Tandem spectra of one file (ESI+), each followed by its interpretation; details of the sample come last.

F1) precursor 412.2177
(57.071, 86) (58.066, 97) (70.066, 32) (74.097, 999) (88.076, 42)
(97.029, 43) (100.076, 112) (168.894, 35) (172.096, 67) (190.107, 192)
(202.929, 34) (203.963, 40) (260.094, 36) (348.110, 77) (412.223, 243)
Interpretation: Small ions: 100.076 C5H10NO+, 74.097 C4H12N+. Candidate ion formulas, none certain: C17H34NO10+ (41% of fragment height). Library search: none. Retention time: 111 s.

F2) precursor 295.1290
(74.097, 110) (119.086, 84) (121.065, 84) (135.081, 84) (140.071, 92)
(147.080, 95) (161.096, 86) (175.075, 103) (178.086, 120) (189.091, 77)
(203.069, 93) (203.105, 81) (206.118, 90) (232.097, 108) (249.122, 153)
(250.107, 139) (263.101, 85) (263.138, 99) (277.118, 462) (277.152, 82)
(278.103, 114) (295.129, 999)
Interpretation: Composition C14H19N2O5+; not identified further. Retention time: 112 s.
Fragment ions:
m/z 74.097 C4H12N+
m/z 119.086 C9H11+
m/z 121.065 C8H9O+
m/z 135.081 C9H11O+
m/z 140.071 C7H10NO2+
m/z 147.080 C10H11O+
m/z 175.075 C11H11O2+
m/z 178.086 C10H12NO2+
m/z 189.091 C12H13O2+
m/z 206.118 C12H16NO2+ (loss of C2H3NO3)
m/z 232.097 C13H14NO3+ (loss of CH5NO2)
m/z 278.103 C14H16NO5+ (loss of NH3)
m/z 295.129 precursor

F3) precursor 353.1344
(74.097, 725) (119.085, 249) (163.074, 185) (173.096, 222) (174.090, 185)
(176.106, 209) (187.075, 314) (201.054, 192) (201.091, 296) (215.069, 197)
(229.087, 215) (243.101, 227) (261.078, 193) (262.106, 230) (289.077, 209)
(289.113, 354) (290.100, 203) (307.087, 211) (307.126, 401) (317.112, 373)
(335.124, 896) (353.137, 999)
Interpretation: Best ion formula, uncertain: C16H21N2O7+. Retention time: 112 s.

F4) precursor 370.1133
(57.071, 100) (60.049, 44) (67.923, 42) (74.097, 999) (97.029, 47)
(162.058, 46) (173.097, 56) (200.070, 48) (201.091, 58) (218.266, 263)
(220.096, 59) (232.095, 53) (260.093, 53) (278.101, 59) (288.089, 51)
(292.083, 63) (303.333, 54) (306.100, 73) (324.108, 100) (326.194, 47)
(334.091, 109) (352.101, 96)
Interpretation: Ion C16H20NO9+, likely [M+H]+ of C16H19NO9; structure open. Retention time: 113 s.
Fragment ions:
m/z 57.071 C4H9+
m/z 74.097 C4H12N+
m/z 97.029 C5H5O2+
m/z 173.097 C12H13O+
m/z 200.070 C12H10NO2+
m/z 201.091 C13H13O2+
m/z 292.083 C14H14NO6+ (loss of C2H6O3)
m/z 324.108 C15H18NO7+ (loss of CH2O2)

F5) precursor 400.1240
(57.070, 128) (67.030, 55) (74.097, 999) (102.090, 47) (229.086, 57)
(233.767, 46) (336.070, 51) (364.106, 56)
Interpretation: Small ions: 74.097 C4H12N+, 57.070 C4H9+. No formula scored well. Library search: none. Retention time: 114 s.

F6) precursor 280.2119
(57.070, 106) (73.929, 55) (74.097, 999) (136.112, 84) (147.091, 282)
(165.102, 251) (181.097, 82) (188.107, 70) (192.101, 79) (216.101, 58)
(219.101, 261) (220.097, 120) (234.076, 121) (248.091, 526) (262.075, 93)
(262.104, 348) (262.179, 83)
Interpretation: Best ion formula, uncertain: C13H30NO5+. The call may need more than this one scan. Retention time: 115 s.

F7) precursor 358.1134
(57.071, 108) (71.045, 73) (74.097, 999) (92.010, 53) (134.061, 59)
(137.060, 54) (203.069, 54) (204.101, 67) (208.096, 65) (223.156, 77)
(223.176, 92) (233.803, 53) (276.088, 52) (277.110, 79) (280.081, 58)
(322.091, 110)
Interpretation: Best ion formula, uncertain: C15H20NO9+. This scan alone may not settle the call. Retention time: 116 s.
Fragment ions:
m/z 57.071 C4H9+
m/z 74.097 C4H12N+
m/z 134.061 C8H8NO+
m/z 137.060 C8H9O2+
m/z 276.088 C14H14NO5+ (loss of CH6O4)
m/z 280.081 C13H14NO6+ (loss of C2H6O3)

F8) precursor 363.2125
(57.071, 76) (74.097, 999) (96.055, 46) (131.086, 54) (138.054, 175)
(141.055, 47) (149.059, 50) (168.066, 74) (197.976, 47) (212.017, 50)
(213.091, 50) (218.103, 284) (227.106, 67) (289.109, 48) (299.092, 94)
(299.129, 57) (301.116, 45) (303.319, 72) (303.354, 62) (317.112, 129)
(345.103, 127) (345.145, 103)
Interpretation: Small ions: 131.086 C10H11+, 74.097 C4H12N+. Candidate ion formulas, none certain: C16H31N2O7+ (35% of fragment height). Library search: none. Retention time: 117 s.

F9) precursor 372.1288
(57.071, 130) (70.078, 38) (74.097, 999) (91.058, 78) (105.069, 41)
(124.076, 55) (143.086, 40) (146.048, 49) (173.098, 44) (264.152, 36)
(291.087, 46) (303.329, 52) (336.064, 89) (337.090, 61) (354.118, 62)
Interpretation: Best ion formula, uncertain: C16H22NO9+. This scan alone may not settle the call. Retention time: 118 s.
Fragment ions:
m/z 57.071 C4H9+
m/z 105.069 C8H9+
m/z 173.098 C12H13O+
m/z 291.087 C15H15O6+ (loss of CH7NO3)

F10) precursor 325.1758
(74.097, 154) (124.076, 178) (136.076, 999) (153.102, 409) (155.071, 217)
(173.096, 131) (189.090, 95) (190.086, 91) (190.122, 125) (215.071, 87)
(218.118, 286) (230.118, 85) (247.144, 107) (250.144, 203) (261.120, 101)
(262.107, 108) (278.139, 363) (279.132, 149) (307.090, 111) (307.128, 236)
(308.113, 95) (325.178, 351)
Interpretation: Best ion formula, uncertain: C16H25N2O5+. Retention time: 118 s.
Fragment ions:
m/z 74.097 C4H12N+
m/z 124.076 C7H10NO+
m/z 136.076 C8H10NO+
m/z 153.102 C8H13N2O+
m/z 155.071 C8H11O3+
m/z 190.086 C11H12NO2+
m/z 215.071 C13H11O3+
m/z 218.118 C13H16NO2+
m/z 230.118 C14H16NO2+ (loss of C2H9NO3)
m/z 247.144 C14H19N2O2+ (loss of C2H6O3)
m/z 250.144 C14H20NO3+ (loss of C2H5NO2)
m/z 262.107 C14H16NO4+ (loss of C2H9NO)
m/z 278.139 C15H20NO4+ (loss of CH5NO)
m/z 325.178 precursor

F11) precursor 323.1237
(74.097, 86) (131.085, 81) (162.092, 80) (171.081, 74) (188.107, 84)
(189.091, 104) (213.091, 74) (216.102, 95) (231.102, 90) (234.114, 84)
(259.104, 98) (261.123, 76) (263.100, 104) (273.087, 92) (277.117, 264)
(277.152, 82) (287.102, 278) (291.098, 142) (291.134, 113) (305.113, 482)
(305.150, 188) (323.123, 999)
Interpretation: Ion C15H19N2O6+, likely [M+H]+ of C15H18N2O6; structure open. This scan alone may not settle the call. Retention time: 119 s.
Fragment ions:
m/z 74.097 C4H12N+
m/z 131.085 C10H11+
m/z 162.092 C10H12NO+
m/z 171.081 C12H11O+
m/z 188.107 C12H14NO+
m/z 189.091 C12H13O2+
m/z 213.091 C14H13O2+
m/z 216.102 C13H14NO2+
m/z 231.102 C14H15O3+ (loss of CH4N2O3)
m/z 234.114 C13H16NO3+ (loss of C2H3NO3)
m/z 261.123 C14H17N2O3+ (loss of CH2O3)
m/z 273.087 C14H13N2O4+ (loss of CH6O2)
m/z 291.098 C14H15N2O5+ (loss of CH4O)
m/z 323.123 precursor

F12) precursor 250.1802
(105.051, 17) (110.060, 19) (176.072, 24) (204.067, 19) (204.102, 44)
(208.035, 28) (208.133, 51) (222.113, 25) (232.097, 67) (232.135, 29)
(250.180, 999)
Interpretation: Best ion formula, uncertain: C15H24NO2+. Retention time: 120 s.

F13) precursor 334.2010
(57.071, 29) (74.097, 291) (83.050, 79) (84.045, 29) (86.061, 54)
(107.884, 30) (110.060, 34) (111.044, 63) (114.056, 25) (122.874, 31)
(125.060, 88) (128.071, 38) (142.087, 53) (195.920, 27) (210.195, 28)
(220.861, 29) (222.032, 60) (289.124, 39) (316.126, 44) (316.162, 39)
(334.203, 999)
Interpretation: Ion C19H28NO4+, likely [M+H]+ of C19H27NO4; structure open. Retention time: 121 s.
Fragment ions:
m/z 57.071 C4H9+
m/z 74.097 C4H12N+
m/z 83.050 C5H7O+
m/z 84.045 C4H6NO+
m/z 86.061 C4H8NO+
m/z 110.060 C6H8NO+
m/z 111.044 C6H7O2+
m/z 114.056 C5H8NO2+
m/z 125.060 C7H9O2+
m/z 128.071 C6H10NO2+
m/z 142.087 C7H12NO2+
m/z 334.203 precursor

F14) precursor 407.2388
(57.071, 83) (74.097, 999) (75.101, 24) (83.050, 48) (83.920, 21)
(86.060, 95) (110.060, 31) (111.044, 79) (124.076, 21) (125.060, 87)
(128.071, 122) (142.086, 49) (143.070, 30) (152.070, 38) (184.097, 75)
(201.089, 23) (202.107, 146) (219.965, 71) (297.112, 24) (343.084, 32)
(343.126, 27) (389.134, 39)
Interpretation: Ion C18H35N2O8+, likely [2M+H]+ of C9H17NO4; structure open. This ion alone may not settle the call. Retention time: 122 s.
Fragment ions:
m/z 57.071 C4H9+
m/z 74.097 C4H12N+
m/z 83.050 C5H7O+
m/z 86.060 C4H8NO+
m/z 111.044 C6H7O2+
m/z 125.060 C7H9O2+
m/z 128.071 C6H10NO2+
m/z 142.086 C7H12NO2+
m/z 184.097 C9H14NO3+
m/z 202.107 C9H16NO4+

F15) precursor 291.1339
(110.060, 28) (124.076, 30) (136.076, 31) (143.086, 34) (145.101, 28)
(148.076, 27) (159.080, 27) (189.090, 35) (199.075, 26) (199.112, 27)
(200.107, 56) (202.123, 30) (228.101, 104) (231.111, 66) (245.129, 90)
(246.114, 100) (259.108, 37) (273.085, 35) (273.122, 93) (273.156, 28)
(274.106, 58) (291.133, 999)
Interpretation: Composition C15H19N2O4+; not identified further. Retention time: 122 s.
Fragment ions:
m/z 110.060 C6H8NO+
m/z 124.076 C7H10NO+
m/z 136.076 C8H10NO+
m/z 143.086 C11H11+
m/z 145.101 C11H13+
m/z 148.076 C9H10NO+
m/z 199.075 C13H11O2+ (loss of C2H8N2O2)
m/z 199.112 C14H15O+ (loss of CH4N2O3)
m/z 200.107 C13H14NO+ (loss of C2H5NO3)
m/z 202.123 C13H16NO+ (loss of C2H3NO3)
m/z 245.129 C14H17N2O2+ (loss of CH2O2)
m/z 246.114 C14H16NO3+ (loss of CH3NO)
m/z 259.108 C14H15N2O3+ (loss of CH4O)
m/z 291.133 precursor

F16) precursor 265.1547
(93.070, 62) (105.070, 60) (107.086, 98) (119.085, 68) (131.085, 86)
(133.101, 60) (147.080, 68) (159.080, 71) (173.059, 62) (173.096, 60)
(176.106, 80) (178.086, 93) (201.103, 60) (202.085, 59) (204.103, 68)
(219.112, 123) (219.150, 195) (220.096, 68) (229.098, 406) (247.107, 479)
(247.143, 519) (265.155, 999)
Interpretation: Composition C14H21N2O3+; not identified further. This scan alone may not settle the call. Retention time: 122 s.

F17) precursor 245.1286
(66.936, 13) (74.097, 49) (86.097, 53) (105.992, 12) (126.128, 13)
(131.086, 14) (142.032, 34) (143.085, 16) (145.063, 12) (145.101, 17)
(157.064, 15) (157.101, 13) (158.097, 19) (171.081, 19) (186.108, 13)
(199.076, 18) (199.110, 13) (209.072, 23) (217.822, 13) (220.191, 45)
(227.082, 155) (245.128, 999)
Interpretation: Best ion formula, uncertain: C14H17N2O2+. This scan alone may not settle the call. Retention time: 122 s.

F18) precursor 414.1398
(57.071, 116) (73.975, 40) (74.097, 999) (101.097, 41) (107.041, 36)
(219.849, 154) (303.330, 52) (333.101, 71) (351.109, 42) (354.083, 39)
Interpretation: Small ions: 74.097 C4H12N+. Candidate ion formulas, none certain: C18H24NO10+ (44% of fragment height). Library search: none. Retention time: 124 s.

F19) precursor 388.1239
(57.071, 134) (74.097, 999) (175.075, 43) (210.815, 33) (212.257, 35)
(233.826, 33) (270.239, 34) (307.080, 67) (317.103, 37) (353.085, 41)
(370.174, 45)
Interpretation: Best ion formula, uncertain: C16H22NO10+. This ion alone may not settle the call. Retention time: 125 s.
Fragment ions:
m/z 57.071 C4H9+
m/z 74.097 C4H12N+

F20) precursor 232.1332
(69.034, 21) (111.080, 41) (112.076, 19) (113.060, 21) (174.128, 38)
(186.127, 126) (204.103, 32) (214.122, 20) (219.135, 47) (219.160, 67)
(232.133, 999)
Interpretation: Best ion formula, uncertain: C14H18NO2+. Retention time: 126 s.

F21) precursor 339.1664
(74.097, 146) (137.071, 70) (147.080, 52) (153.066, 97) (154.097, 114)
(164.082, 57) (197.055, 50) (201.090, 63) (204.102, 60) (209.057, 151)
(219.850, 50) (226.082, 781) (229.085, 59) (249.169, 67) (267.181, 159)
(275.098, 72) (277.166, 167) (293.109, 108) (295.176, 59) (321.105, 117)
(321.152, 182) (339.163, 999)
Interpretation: Candidate ion formulas, none certain: C15H23N4O5+ (54% of fragment height). If right, neutral C15H22N4O5, [M+H]+. Under C15H23N4O5+: fragment formulas: 277.166 C14H21N4O2+, 226.082 C9H12N3O4+, 209.057 C9H9N2O4+, 204.102 C12H14NO2+, 197.055 C8H9N2O4+, 164.082 C8H10N3O+, 154.097 C7H12N3O+, 153.066 C7H9N2O2+, 147.080 C10H11O+, 137.071 C7H9N2O+, 74.097 C4H12N+. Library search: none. Retention time: 126 s.

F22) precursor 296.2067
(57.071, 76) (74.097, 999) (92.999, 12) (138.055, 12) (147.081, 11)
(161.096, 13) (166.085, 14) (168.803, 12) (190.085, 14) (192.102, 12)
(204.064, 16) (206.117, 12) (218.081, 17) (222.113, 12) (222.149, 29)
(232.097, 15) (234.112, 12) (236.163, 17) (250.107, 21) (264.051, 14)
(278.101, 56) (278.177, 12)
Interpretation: Small ions: 74.097 C4H12N+, 57.071 C4H9+. Candidate ion formulas, none certain: C13H30NO6+ (47% of fragment height). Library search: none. Retention time: 126 s.

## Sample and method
Source given for the study: environmental samples
Acquired on: Q Exactive
Material: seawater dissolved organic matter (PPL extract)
Setting: CTD cast seawater
Method: LC-MS/MS positive mode, Q Exactive
Title: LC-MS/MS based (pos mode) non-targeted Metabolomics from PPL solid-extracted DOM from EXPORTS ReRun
